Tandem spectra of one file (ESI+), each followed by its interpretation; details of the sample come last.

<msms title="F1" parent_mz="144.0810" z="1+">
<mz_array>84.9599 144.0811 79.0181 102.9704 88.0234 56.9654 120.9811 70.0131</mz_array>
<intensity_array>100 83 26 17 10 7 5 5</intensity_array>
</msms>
Ion formula probably C10H10N+. May be an in-source fragment. Much of the strong signal is not assigned to this ion. Elutes at 0.9 min.

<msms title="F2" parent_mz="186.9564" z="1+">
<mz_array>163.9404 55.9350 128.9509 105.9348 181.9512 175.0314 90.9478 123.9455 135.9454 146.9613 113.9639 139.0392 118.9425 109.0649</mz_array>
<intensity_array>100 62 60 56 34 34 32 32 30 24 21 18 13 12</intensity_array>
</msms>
Likely inorganic or metal-containing ion. (p = 0.80). Elutes at 1.0 min.

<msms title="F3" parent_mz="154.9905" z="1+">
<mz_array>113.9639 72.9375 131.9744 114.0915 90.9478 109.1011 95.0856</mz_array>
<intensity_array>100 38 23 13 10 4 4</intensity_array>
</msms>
Probably not a sample metabolite as such: iron adduct ion, FeC4H7N2O+. (p = 0.96). Elutes at 1.0 min.

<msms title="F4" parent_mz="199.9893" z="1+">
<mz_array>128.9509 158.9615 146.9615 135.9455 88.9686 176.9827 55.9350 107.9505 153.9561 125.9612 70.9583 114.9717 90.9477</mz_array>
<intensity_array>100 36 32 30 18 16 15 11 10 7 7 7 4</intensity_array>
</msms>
Likely inorganic or metal-containing ion. (p = 0.80). Elutes at 1.0 min.

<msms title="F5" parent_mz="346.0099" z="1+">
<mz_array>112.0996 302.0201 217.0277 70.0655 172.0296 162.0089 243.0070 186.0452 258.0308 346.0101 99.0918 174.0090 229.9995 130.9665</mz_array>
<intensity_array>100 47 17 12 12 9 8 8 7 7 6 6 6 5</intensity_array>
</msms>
Probably not a sample metabolite as such: iron adduct ion, FeC10H14N2O8+. A better scan would help confirm this. (p = 0.70). Elutes at 1.1 min.

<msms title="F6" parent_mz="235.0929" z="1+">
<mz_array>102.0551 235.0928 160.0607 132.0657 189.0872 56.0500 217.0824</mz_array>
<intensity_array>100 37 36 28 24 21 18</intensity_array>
<label>"C4H8NO2+ from *CCNCC(=O)O" "C8H15N2O6+ precursor" "C6H10NO4+ from *CCN(CC(=O)O)CC(=O)O" "C5H10NO3+" "C7H13N2O4+" "C3H6N+" "C8H13N2O5+"</label>
</msms>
[M+H]+ of C8H14N2O6, probably Ethylenediaminetriacetic acid, O=C(O)CNCCN(CC(=O)O)CC(=O)O. Likely class: Carboxylic acids and derivatives. (p = 0.71). Elutes at 1.1 min.
Structure candidates for C8H14N2O6 [M+H]+, most likely first: Ethylenediaminetriacetic acid, O=C(O)CNCCN(CC(=O)O)CC(=O)O 0.71; none of these 0.29

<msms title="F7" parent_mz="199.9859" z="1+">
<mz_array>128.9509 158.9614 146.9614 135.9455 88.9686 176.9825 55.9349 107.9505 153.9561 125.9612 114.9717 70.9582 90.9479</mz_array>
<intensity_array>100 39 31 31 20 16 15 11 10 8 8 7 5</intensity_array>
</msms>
Likely inorganic or metal-containing ion. (p = 0.80). Elutes at 1.1 min.

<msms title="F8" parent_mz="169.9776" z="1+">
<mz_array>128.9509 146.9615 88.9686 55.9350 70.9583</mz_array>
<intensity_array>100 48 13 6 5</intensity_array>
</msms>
Likely inorganic or metal-containing ion. (p = 0.80). Elutes at 1.3 min.

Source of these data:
Organism: Mus musculus
Mass spectrometer: Q Exactive
Preparation in this study: Microflow LC on a Q Exactive.
Study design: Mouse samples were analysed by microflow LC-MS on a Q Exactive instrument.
This injection: method: microflow LC, Q Exactive
Study: 07192021 samples QE data
Keywords: mouse
